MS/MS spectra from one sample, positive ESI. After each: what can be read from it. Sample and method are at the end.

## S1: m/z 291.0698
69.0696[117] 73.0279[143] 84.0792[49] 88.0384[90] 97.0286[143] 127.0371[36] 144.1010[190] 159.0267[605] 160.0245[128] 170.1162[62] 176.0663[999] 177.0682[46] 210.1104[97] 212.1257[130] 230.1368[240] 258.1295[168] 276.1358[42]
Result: [M+Na]+ of C10H12N4O5, probably Inosine, O=c1nc[nH]c2c1ncn2C1OC(CO)C(O)C1O. Likely class: Purine nucleosides. This scan alone may not settle the call. Estimated probability 0.77. tR 2.2 min.
Assigned peaks: 176.0663 C5H10N3O4+; 160.0245 C5H6NO5+; 97.0286 C5H5O2+; 88.0384 C3H6NO2+; 73.0279 C3H5O2+; 69.0696 C5H9+
Chance of each structure for C10H12N4O5 [M+Na]+: Inosine, O=c1nc[nH]c2c1ncn2C1OC(CO)C(O)C1O 0.77; Allopurinol riboside, OCC1OC(n2ncc3c(O)ncnc32)C(O)C1O 0.03; not listed 0.20

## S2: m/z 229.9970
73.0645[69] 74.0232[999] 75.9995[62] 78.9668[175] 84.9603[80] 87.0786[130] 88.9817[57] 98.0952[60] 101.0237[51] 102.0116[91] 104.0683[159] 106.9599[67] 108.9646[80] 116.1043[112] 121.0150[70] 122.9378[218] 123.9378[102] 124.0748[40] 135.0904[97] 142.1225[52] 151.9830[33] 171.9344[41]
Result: By mass alone: 101.0237 C4H5O3+, 74.0232 C2H4NO2+. tR 2.4 min.

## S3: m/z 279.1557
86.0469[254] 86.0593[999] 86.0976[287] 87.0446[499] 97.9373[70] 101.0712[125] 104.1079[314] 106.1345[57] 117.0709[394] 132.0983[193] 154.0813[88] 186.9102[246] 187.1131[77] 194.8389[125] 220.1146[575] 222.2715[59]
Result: By mass alone: 104.1079 C5H14NO+, 101.0712 C4H9N2O+, 87.0446 C4H7O2+, 86.0593 C4H8NO+. Often a marker: 104.1079 (choline); isomers are possible. tR 2.3 min.

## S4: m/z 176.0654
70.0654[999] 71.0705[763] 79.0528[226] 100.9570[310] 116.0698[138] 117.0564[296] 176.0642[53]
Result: No annotation. tR 2.0 min.

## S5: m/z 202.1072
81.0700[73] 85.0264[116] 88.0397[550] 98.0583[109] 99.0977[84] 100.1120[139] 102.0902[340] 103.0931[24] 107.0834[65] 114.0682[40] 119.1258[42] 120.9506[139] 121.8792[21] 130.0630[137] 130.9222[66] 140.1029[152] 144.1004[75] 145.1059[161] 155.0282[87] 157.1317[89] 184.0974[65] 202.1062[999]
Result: C9H16NO4+; most likely C9H15NO4 as [M+H]+. No structure assigned. tR 2.5 min.

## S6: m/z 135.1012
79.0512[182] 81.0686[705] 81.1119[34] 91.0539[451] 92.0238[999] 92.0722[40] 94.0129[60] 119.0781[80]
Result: C6H15O3+; most likely C6H14O3 as [M+H]+. No structure assigned. Some main peaks are unassigned, so the spectrum may be mixed. tR 2.5 min.

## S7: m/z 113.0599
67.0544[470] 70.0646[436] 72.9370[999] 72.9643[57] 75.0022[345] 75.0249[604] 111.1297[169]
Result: Mass differences fit CH2O2 to 67.0544. By mass alone: 67.0544 C5H7+. tR 2.4 min.

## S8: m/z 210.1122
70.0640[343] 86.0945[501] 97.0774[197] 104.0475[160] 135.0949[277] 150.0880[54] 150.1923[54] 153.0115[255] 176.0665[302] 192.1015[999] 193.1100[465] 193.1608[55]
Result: Composition C11H16NO3+; not identified further. tR 2.2 min.

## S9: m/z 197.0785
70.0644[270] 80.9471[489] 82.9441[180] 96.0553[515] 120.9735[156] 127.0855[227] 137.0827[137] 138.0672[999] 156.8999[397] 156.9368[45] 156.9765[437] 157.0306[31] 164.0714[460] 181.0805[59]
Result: By mass alone: 96.0553 C4H6N3+. tR 2.4 min.

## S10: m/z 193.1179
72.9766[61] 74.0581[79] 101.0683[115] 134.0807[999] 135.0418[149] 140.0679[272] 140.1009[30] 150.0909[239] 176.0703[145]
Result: C7H17N2O4+; most likely C7H16N2O4 as [M+H]+. No structure assigned. Likely class: Carboxylic acids and derivatives. This scan alone may not settle the call. Estimated probability 0.93. tR 2.2 min.
Assigned peaks: 134.0807 C5H12NO3+
Chance of each structure for C7H16N2O4 [M+H]+: NC(=O)CCNC(CO)(CO)CO 0.44; not listed 0.56

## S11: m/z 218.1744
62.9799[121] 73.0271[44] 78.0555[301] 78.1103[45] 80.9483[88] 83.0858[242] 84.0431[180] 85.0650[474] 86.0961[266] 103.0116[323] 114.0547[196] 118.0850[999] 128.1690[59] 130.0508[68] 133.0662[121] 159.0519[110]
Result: C11H24NO3+; most likely C11H23NO3 as [M+H]+. No structure assigned. tR 1.9 min.

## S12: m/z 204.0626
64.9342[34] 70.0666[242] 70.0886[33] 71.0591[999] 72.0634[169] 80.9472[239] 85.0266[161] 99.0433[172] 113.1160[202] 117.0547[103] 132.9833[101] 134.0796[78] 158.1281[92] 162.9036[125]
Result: Tentative composition C9H11NNaO3+. This ion alone may not settle the call. tR 1.9 min.

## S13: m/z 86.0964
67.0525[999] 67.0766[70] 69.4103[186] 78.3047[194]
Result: Tentative composition C5H12N+. This scan alone may not settle the call. Some main peaks are unassigned, so the spectrum may be mixed. tR 2.0 min.

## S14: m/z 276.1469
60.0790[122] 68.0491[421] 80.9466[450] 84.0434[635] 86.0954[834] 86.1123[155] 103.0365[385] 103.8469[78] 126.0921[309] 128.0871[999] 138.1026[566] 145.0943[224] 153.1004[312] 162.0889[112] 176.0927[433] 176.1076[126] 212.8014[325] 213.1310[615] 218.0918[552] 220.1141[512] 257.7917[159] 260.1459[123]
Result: By mass alone: 126.0921 C7H12NO+, 68.0491 C4H6N+. tR 2.2 min.

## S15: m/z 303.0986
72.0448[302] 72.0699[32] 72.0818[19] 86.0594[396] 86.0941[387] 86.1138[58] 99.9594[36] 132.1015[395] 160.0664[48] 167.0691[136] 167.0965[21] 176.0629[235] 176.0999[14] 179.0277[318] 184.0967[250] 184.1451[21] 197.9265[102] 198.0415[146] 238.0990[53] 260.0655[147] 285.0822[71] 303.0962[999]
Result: By mass alone: 86.0594 C4H8NO+, 72.0448 C3H6NO+. tR 2.4 min.

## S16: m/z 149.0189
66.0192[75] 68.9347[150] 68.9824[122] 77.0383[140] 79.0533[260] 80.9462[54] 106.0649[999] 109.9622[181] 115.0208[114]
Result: By mass alone: 77.0383 C6H5+. tR 2.4 min.

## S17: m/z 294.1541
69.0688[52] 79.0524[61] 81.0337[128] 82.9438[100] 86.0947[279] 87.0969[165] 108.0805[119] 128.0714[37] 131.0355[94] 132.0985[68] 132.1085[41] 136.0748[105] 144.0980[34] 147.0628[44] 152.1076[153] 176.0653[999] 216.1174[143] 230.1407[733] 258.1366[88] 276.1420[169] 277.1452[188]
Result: C12H24NO7+; most likely C12H23NO7 as [M+H]+. No structure assigned. Some main peaks are unassigned, so the spectrum may be mixed. tR 2.2 min.

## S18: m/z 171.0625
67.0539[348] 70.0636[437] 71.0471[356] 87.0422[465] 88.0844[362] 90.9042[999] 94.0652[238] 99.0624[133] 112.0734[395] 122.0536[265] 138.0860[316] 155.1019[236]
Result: By mass alone: 94.0652 C6H8N+. tR 2.0 min.

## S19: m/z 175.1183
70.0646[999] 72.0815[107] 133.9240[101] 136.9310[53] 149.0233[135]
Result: Tentatively Arginine, NC(N)=NCCCC(N)C(=O)O (C6H14N4O2, [M+H]+). Likely class: Carboxylic acids and derivatives. Estimated probability 0.69. tR 2.5 min.
Assigned peaks: 72.0815 C4H10N+; 70.0646 C4H8N+
Chance of each structure for C6H14N4O2 [M+H]+: Arginine, NC(N)=NCCCC(N)C(=O)O 0.69; not listed 0.31

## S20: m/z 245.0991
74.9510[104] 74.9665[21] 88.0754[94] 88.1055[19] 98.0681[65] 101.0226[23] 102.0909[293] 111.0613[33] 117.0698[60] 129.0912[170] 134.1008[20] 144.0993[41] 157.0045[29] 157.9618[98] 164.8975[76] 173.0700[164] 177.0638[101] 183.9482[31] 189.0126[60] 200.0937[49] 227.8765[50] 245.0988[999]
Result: By mass alone: 129.0912 C7H13O2+, 117.0698 C9H9+, 88.0754 C4H10NO+. tR 2.6 min.

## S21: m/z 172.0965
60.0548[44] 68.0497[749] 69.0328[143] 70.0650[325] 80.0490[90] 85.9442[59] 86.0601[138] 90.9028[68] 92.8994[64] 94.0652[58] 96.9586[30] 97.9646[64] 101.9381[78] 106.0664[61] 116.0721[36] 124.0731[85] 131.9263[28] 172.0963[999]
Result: C8H14NO3+; most likely C8H13NO3 as [M+H]+. No structure assigned. This scan alone may not settle the call. Estimated probability 0.84. tR 2.5 min.
Assigned peaks: 172.0963 precursor; 94.0652 C6H8N+; 86.0601 C4H8NO+; 80.0490 C5H6N+; 70.0650 C4H8N+; 69.0328 C4H5O+; 68.0497 C4H6N+
Chance of each structure: 1,7.alpha.-Diepialexine, OCC1C(O)C(O)C2C(O)CCN12 as [M+H-H2O]+ 0.06; Amphorogynine D, O=C(O)C1CCN2CC(O)CC12 as [M+H]+ 0.04; not listed 0.90

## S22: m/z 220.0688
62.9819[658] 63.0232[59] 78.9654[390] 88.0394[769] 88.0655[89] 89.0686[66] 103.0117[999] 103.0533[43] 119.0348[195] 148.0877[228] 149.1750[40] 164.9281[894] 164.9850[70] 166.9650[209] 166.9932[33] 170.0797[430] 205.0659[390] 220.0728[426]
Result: Composition C8H11N3NaO3+; not identified further. This ion alone may not settle the call. Some main peaks are unassigned, so the spectrum may be mixed. tR 2.0 min.

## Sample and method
Species: Homo sapiens
MS platform: 6540 Q-TOF LC/MS
Preparation in this study: Intracellular metabolites extracted with cold acetonitrile/water and methanol:ACN:water; HSS T3 C18 reversed-phase UPLC, Agilent 6540 Q-TOF, positive mode, data-dependent MS/MS.
Treatment: IL-12/IL-18 plus anti-CD3/CD28
Material: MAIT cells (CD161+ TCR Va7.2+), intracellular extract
Time: 16 h
Study: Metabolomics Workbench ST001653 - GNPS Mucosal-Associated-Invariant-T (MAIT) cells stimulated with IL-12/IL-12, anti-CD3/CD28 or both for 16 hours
